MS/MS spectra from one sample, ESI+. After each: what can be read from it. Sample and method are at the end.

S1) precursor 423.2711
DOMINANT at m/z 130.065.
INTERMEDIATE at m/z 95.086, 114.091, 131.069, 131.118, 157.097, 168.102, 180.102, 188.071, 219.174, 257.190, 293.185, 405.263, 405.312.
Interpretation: Best ion formula, uncertain: C24H39O6+. A better scan would help confirm this. Much of the strong signal is not assigned to this ion. Retention time: 4.2 min.

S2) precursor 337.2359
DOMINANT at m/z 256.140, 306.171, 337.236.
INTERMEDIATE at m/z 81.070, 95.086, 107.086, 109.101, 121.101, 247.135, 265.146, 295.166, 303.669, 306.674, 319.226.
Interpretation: Ion formula C18H34NaO4+; adduct and structure open. A better scan would help confirm this. Retention time: 4.2 min.

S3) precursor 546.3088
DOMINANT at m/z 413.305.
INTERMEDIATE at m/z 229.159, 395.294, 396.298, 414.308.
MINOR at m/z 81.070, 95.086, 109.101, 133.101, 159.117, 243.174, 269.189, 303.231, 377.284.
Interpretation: Best ion formula, uncertain: C27H48NO8S+. Retention time: 4.2 min.

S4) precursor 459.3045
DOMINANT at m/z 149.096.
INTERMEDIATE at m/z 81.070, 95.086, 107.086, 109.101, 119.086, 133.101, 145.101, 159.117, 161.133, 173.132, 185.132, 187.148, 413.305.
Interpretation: Small ions: 173.132 C13H17+, 161.133 C12H17+, 159.117 C12H15+, 149.096 C10H13O+, 145.101 C11H13+, 119.086 C9H11+, 109.101 C8H13+, 107.086 C8H11+, 95.086 C7H11+, 81.070 C6H9+. Ranked ion formulas (unconfirmed): C23H43N2O7+ (score 0.35, explains 91%). Retention time: 4.0 min.

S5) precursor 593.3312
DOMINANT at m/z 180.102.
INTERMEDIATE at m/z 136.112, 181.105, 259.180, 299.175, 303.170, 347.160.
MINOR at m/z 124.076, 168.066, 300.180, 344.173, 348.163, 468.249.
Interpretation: Tentatively Urobilinogen, CCC1=C(C)C(Cc2[nH]c(Cc3[nH]c(CC4NC(=O)C(C)=C4CC)c(C)c3CCC(=O)O)c(CCC(=O)O)c2C)NC1=O (C33H44N4O6, [M+H]+). Class: Tetrapyrroles and derivatives. Estimated probability 0.60. Retention time: 4.4 min.
Peak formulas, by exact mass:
124.076 C7H10NO+
136.112 C9H14N+
168.066 C8H10NO3+
180.102 C10H14NO2+
259.180 C16H23N2O+
299.175 C18H23N2O2+
303.170 C17H23N2O3+
347.160 C18H23N2O5+
468.249 C26H34N3O5+
Structure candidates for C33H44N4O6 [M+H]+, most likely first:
Urobilinogen, CCC1=C(C)C(Cc2[nH]c(Cc3[nH]c(CC4NC(=O)C(C)=C4CC)c(C)c3CCC(=O)O)c(CCC(=O)O)c2C)NC1=O, p=60%
CCC1=C(C)C(Cc2[nH]c(Cc3[nH]c(CC4NC(=O)C(CC)=C4C)c(C)c3CCC(=O)O)c(CCC(=O)O)c2C)NC1=O, p=8%
something else, p=32%

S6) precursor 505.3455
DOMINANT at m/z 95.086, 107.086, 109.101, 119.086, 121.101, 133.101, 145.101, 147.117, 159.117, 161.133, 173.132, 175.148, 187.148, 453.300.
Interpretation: Small ions: 173.132 C13H17+, 161.133 C12H17+, 159.117 C12H15+, 147.117 C11H15+, 145.101 C11H13+, 119.086 C9H11+, 109.101 C8H13+, 107.086 C8H11+, 95.086 C7H11+. Ranked ion formulas (unconfirmed): C37H45O+ (score 0.22, explains 95%); C29H49N2O3S+ (score 0.14, explains 95%). Retention time: 4.1 min.

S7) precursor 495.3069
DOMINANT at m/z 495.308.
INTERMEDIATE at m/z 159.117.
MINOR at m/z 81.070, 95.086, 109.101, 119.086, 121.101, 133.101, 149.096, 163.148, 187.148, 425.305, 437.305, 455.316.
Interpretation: Best ion formula, uncertain: C29H44NaO5+. Estimated probability 0.59. Retention time: 4.2 min.
Peak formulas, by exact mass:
81.070 C6H9+
95.086 C7H11+
109.101 C8H13+
119.086 C9H11+
149.096 C10H13O+
159.117 C12H15+
163.148 C12H19+
187.148 C14H19+
455.316 C29H43O4+ (loss of HNaO)
495.308 precursor

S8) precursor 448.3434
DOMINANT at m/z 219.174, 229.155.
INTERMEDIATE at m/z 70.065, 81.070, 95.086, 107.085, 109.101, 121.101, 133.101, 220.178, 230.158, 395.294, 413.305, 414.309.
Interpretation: Best ion formula, uncertain: C27H46NO4+. A better scan would help confirm this. Estimated probability 0.78. Retention time: 4.3 min.
Peak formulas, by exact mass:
81.070 C6H9+
95.086 C7H11+
107.085 C8H11+
109.101 C8H13+
219.174 C15H23O+
395.294 C27H39O2+ (loss of 2 H2O + NH3)
413.305 C27H41O3+ (loss of H2O + NH3)

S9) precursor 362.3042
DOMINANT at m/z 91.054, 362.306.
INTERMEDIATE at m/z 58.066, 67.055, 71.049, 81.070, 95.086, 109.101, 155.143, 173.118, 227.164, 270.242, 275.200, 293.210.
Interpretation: Best ion formula, uncertain: C23H40NO2+. Estimated probability 0.55. Retention time: 4.3 min.
Peak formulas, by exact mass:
58.066 C3H8N+
67.055 C5H7+
71.049 C4H7O+
81.070 C6H9+
91.054 C7H7+
95.086 C7H11+
109.101 C8H13+
155.143 C10H19O+
270.242 C16H32NO2+ (loss of C7H8)
275.200 C18H27O2+ (loss of C5H13N)
362.306 precursor

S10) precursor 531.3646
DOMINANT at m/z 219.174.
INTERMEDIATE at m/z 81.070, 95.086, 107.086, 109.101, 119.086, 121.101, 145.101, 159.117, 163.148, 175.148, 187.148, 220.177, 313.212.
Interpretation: Ion C30H52NaO6+, likely [M+Na]+ of C30H52O6; structure open. Estimated probability 0.87. Retention time: 4.0 min.
Peak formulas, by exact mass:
81.070 C6H9+
95.086 C7H11+
107.086 C8H11+
109.101 C8H13+
119.086 C9H11+
145.101 C11H13+
159.117 C12H15+
163.148 C12H19+
175.148 C13H19+
187.148 C14H19+
219.174 C15H23O+

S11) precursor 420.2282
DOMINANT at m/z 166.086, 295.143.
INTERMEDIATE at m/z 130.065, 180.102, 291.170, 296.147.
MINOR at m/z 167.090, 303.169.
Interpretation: Best ion formula, uncertain: C25H30N3O3+. Estimated probability 0.61. Retention time: 4.2 min.
Peak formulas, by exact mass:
130.065 C9H8N+
166.086 C9H12NO2+
180.102 C10H14NO2+
291.170 C16H23N2O3+
295.143 C18H19N2O2+
303.169 C17H23N2O3+

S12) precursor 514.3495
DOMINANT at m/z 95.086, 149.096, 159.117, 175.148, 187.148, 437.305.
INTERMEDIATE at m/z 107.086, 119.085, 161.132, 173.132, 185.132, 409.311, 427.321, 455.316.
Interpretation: Best ion formula, uncertain: C31H48NO5+. Another ion of the same compound would help confirm this. Estimated probability 0.55. Retention time: 4.3 min.
Peak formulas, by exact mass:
95.086 C7H11+
107.086 C8H11+
119.085 C9H11+
149.096 C10H13O+
159.117 C12H15+
161.132 C12H17+
173.132 C13H17+
175.148 C13H19+
185.132 C14H17+
187.148 C14H19+
409.311 C28H41O2+
427.321 C28H43O3+ (loss of C3H5NO2)
437.305 C29H41O3+ (loss of C2H7NO2)
455.316 C29H43O4+ (loss of C2H5NO)

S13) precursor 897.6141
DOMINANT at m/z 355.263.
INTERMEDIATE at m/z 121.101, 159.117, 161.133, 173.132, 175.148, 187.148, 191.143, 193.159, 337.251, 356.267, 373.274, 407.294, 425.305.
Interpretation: Small ions: 173.132 C13H17+, 161.133 C12H17+, 159.117 C12H15+. Retention time: 4.0 min.

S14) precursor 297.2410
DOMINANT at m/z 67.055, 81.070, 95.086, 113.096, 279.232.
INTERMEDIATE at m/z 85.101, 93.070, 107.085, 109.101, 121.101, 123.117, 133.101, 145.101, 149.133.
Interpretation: A weak lead: FA 18:1;O2, C18H34O4, [M+H-H2O]+. Estimated probability 0.54. Retention time: 3.9 min.
Peak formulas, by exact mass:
67.055 C5H7+
81.070 C6H9+
85.101 C6H13+
93.070 C7H9+
95.086 C7H11+
107.085 C8H11+
109.101 C8H13+
113.096 C7H13O+
123.117 C9H15+
145.101 C11H13+
149.133 C11H17+
279.232 C18H31O2+ (loss of H2O)

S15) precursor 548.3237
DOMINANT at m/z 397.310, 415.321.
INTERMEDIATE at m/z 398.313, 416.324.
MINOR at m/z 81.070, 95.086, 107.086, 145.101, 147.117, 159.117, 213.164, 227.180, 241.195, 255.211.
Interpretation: Ion C27H50NO8S+, likely [M+NH4]+ of C27H46O8S; structure open. Retention time: 4.4 min.

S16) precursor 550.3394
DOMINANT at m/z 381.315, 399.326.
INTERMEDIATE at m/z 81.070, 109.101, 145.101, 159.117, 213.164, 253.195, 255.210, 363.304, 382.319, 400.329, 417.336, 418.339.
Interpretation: Ion C27H52NO8S+, likely [M+NH4]+ of C27H48O8S; structure open. Retention time: 3.8 min.

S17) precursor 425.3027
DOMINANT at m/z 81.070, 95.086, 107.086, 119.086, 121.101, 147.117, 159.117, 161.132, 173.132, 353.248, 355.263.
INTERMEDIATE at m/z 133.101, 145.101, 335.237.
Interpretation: Best ion formula, uncertain: C28H41O3+. Estimated probability 0.74. Retention time: 4.0 min.
Peak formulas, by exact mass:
81.070 C6H9+
95.086 C7H11+
107.086 C8H11+
119.086 C9H11+
145.101 C11H13+
147.117 C11H15+
159.117 C12H15+
161.132 C12H17+
173.132 C13H17+
335.237 C24H31O+ (loss of C4H10O2)
353.248 C24H33O2+ (loss of C4H8O)
355.263 C24H35O2+ (loss of C4H6O)
Structure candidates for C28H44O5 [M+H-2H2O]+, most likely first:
CC(CCC(=O)OCC=CCO)C1CCC2C3CC(=O)C4CC(O)CCC4(C)C3CCC12C, p=13%
CC(CCC(=O)OCC#CCO)C1CCC2C3C(O)CC4CC(O)CCC4(C)C3CCC12C (in silico), p=3%
something else, p=84%

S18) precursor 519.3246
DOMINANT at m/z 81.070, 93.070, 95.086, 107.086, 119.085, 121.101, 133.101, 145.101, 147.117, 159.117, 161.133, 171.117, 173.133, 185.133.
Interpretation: Small ions: 173.133 C13H17+, 171.117 C13H15+, 161.133 C12H17+, 159.117 C12H15+, 147.117 C11H15+, 145.101 C11H13+, 119.085 C9H11+, 107.086 C8H11+, 95.086 C7H11+, 93.070 C7H9+, 81.070 C6H9+. Ranked ion formulas (unconfirmed): C37H43O2+ (score 0.36, explains 100%); C29H47N2O4S+ (score 0.34, explains 100%). Retention time: 4.1 min.

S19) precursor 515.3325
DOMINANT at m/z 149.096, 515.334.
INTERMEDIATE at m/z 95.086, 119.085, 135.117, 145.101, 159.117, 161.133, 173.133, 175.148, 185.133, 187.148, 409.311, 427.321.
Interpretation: Small ions: 173.133 C13H17+, 161.133 C12H17+, 159.117 C12H15+, 149.096 C10H13O+, 145.101 C11H13+, 135.117 C10H15+, 119.085 C9H11+, 95.086 C7H11+. Ranked ion formulas (unconfirmed): C29H48NaO6+ (score 0.19, explains 100%). Retention time: 4.2 min.

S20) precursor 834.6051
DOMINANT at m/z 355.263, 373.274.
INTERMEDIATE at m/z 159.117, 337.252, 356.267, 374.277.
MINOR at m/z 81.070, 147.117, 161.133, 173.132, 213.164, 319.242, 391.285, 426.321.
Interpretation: Best ion formula, uncertain: C48H84NO10+. Estimated probability 0.62. Retention time: 3.9 min.
Peak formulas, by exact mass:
81.070 C6H9+
147.117 C11H15+
159.117 C12H15+
161.133 C12H17+
173.132 C13H17+
213.164 C16H21+
319.242 C24H31+
337.252 C24H33O+
355.263 C24H35O2+
373.274 C24H37O3+
391.285 C24H39O4+
426.321 C24H44NO5+

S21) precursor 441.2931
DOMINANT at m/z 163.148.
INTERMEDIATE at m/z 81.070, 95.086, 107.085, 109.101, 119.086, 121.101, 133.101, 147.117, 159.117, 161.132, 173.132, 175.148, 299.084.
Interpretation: Small ions: 173.132 C13H17+, 163.148 C12H19+, 161.132 C12H17+, 159.117 C12H15+, 147.117 C11H15+, 119.086 C9H11+, 109.101 C8H13+, 107.085 C8H11+, 95.086 C7H11+, 81.070 C6H9+. Retention time: 4.0 min.

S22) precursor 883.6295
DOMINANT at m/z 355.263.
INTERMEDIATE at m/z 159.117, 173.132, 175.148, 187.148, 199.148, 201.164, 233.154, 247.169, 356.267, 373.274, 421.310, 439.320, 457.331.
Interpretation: A weak lead: CAR 17:2;O2, C24H43NO6, [2M+H]+. Another ion of the same compound would help confirm this. Estimated probability 0.71. Retention time: 4.3 min.
Peak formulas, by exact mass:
159.117 C12H15+
173.132 C13H17+
175.148 C13H19+
187.148 C14H19+
199.148 C15H19+
201.164 C15H21+
233.154 C15H21O2+
247.169 C16H23O2+
355.263 C24H35O2+
373.274 C24H37O3+
421.310 C29H41O2+
439.320 C29H43O3+
457.331 C29H45O4+

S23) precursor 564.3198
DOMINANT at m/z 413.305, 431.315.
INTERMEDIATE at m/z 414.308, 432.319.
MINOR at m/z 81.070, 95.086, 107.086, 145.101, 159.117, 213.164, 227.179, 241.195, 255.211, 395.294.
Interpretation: Ion C27H50NO9S+, likely [M+NH4]+ of C27H46O9S; structure open. Retention time: 3.8 min.

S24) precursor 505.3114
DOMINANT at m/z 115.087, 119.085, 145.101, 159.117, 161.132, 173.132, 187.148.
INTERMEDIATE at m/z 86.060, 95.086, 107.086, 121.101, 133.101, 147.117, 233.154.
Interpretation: Small ions: 173.132 C13H17+, 161.132 C12H17+, 159.117 C12H15+, 147.117 C11H15+, 145.101 C11H13+, 119.085 C9H11+, 115.087 C5H11N2O+, 107.086 C8H11+, 95.086 C7H11+, 86.060 C4H8NO+. Ranked ion formulas (unconfirmed): C24H45N2O9+ (score 0.29, explains 96%). Retention time: 3.9 min.

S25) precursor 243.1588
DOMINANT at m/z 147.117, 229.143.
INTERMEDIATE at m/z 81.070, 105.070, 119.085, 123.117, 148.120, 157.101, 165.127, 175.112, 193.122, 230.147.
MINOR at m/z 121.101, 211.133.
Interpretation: A weak lead: FA 12:2;O2 methyl ester, C13H22O4, [M+H]+. Estimated probability 0.54. Retention time: 4.4 min.
Peak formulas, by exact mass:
81.070 C6H9+
105.070 C8H9+
119.085 C9H11+
123.117 C9H15+
147.117 C11H15+ (loss of C2H8O4)
157.101 C12H13+ (loss of CH10O4)
165.127 C11H17O+ (loss of C2H6O3)
175.112 C12H15O+ (loss of CH8O3)
193.122 C12H17O2+ (loss of CH6O2)
211.133 C12H19O3+ (loss of CH4O)
229.143 C12H21O4+ (loss of CH2)

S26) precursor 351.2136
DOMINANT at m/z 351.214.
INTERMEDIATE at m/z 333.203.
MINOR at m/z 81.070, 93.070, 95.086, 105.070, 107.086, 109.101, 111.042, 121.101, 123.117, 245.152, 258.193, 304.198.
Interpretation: Best ion formula, uncertain: C18H32NaO5+. The call may need more than this one scan. Estimated probability 0.61. Retention time: 3.9 min.
Peak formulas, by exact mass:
81.070 C6H9+
93.070 C7H9+
95.086 C7H11+
105.070 C8H9+
107.086 C8H11+
109.101 C8H13+
111.042 C4H8NaO2+
123.117 C9H15+
245.152 C14H22NaO2+
333.203 C18H30NaO4+ (loss of H2O)
351.214 precursor

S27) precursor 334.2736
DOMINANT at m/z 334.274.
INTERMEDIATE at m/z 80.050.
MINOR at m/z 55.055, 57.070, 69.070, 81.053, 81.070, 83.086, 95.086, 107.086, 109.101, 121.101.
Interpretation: [M]+ of C21H36NO2; probably 16-pyridin-1-ium-1-ylhexadecanoic acid, O=C(O)CCCCCCCCCCCCCCC[n+]1ccccc1 or a near isomer. Estimated probability 0.70. Retention time: 4.3 min.
Peak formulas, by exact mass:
55.055 C4H7+
57.070 C4H9+
69.070 C5H9+
80.050 C5H6N+
81.070 C6H9+
83.086 C6H11+
95.086 C7H11+
107.086 C8H11+
109.101 C8H13+
334.274 precursor
Structure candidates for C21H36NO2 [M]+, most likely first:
16-pyridin-1-ium-1-ylhexadecanoic acid, O=C(O)CCCCCCCCCCCCCCC[n+]1ccccc1, p=70%
something else, p=30%

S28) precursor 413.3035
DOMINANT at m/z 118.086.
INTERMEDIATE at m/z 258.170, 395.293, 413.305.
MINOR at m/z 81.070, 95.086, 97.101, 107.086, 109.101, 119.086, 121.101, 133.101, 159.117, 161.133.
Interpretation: Ion formula C27H41O3+; adduct and structure open. Much of the strong signal is not assigned to this ion. Retention time: 4.2 min.

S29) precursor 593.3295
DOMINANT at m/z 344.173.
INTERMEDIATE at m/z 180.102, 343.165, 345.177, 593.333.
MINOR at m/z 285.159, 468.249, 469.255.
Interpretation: Tentatively Urobilinogen, CCC1=C(C)C(Cc2[nH]c(Cc3[nH]c(CC4NC(=O)C(C)=C4CC)c(C)c3CCC(=O)O)c(CCC(=O)O)c2C)NC1=O (C33H44N4O6, [M+H]+). Class: Tetrapyrroles and derivatives. Estimated probability 0.59. Retention time: 3.9 min.
Peak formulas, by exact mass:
180.102 C10H14NO2+
285.159 C17H21N2O2+
343.165 C19H23N2O4+
344.173 C19H24N2O4+•
468.249 C26H34N3O5+
593.333 precursor
Structure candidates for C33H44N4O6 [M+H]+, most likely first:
Urobilinogen, CCC1=C(C)C(Cc2[nH]c(Cc3[nH]c(CC4NC(=O)C(C)=C4CC)c(C)c3CCC(=O)O)c(CCC(=O)O)c2C)NC1=O, p=59%
CCC=C(C)C(Cc1[nH]c(C=C2N=C(CC3NC(=O)C(C)=C3CC)C(C)=C2CCC(=O)O)c(CCC(=O)O)c1C)NC=O, p=5%
something else, p=36%

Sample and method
Species: Mus musculus
Acquired on: Q Exactive
Study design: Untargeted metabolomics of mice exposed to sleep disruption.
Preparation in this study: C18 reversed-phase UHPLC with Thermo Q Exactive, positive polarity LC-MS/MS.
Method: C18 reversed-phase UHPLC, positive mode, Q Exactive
Treatment: sleep disruption (group not specified)
Strain: C57BL/6N
Study: ONR MouseStudy
Accession: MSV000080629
